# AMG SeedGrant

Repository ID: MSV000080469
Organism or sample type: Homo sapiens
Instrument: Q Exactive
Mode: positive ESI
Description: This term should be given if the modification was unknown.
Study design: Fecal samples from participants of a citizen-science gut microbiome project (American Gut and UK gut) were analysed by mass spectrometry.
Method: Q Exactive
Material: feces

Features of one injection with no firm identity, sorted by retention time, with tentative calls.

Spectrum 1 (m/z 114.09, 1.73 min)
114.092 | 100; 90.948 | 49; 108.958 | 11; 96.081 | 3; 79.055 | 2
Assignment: By mass alone: 96.081 C6H10N+.

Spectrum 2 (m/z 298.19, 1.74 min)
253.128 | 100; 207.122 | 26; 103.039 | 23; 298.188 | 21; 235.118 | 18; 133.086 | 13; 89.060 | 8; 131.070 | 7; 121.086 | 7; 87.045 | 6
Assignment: By mass alone: 133.086 C6H13O3+, 121.086 C5H13O3+, 89.060 C4H9O2+, 87.045 C4H7O2+.

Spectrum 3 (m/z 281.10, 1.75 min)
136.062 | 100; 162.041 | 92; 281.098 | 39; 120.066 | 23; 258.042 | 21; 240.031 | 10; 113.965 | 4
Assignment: By mass alone: 162.041 C6H4N5O+, 136.062 C5H6N5+, 120.066 C4H10NO3+.

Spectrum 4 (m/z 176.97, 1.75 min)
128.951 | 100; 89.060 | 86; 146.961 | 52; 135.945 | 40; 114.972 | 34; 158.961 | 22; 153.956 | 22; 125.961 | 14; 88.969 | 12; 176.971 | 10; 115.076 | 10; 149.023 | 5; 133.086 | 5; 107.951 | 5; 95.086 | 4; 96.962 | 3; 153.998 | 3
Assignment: Likely inorganic or metal-containing ion. (p = 0.80)

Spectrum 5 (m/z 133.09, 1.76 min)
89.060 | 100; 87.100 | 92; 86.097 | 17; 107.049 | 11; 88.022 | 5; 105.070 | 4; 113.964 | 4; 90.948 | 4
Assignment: No annotation.

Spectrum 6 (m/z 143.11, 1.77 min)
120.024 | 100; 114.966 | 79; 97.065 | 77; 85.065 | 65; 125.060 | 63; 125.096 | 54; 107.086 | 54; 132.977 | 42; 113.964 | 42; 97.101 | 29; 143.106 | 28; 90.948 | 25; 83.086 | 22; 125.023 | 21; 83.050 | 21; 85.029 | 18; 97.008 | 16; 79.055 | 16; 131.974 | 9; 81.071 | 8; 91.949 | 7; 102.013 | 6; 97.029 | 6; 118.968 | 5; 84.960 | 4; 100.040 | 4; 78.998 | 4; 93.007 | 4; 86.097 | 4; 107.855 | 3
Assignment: Not annotated.

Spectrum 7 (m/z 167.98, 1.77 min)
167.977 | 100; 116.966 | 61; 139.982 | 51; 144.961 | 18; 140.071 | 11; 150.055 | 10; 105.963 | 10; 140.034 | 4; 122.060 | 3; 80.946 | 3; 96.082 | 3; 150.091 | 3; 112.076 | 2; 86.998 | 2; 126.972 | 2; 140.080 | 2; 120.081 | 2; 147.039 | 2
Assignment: Likely inorganic or metal-containing ion. (p = 0.80)

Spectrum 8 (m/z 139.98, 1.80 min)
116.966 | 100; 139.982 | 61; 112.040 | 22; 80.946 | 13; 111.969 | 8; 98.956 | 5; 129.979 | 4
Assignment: Likely inorganic or metal-containing ion. (p = 0.80)

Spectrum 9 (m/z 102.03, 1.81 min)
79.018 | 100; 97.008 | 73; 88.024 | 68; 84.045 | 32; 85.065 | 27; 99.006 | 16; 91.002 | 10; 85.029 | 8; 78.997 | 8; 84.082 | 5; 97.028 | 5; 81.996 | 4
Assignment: By mass alone: 85.029 C4H5O2+.

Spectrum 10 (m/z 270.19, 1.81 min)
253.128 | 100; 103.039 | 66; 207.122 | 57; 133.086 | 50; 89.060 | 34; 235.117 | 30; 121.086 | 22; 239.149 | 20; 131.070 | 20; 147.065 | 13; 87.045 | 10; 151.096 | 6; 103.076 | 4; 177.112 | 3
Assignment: By mass alone: 121.086 C5H13O3+.

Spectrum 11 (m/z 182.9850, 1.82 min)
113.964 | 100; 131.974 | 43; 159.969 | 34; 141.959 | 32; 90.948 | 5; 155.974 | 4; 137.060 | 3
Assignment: Likely inorganic or metal-containing ion. (p = 0.80)

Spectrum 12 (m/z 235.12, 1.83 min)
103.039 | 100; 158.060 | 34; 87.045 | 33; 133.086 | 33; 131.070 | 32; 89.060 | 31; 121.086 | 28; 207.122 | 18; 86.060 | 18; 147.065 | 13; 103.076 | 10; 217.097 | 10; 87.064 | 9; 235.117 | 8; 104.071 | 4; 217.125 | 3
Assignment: By mass alone: 103.076 C5H11O2+, 89.060 C4H9O2+, 87.045 C4H7O2+, 86.060 C4H8NO+.

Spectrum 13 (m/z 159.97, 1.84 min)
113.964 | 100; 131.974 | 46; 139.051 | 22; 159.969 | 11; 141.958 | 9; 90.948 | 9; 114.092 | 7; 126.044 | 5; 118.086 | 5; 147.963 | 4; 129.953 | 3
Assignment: Likely inorganic or metal-containing ion. (p = 0.80)

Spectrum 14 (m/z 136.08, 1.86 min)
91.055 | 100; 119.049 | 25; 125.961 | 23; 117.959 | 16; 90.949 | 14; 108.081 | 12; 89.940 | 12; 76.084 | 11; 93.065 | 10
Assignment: Not annotated.

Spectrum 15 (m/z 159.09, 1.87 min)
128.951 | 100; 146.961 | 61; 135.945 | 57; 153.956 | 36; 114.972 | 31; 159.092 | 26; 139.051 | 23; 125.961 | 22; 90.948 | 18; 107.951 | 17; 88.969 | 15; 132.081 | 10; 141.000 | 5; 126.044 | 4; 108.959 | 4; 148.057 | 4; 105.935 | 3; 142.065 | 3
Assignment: Likely inorganic or metal-containing ion. (p = 0.80)

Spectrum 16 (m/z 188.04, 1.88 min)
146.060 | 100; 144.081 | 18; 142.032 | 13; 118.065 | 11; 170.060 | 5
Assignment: Unassigned.
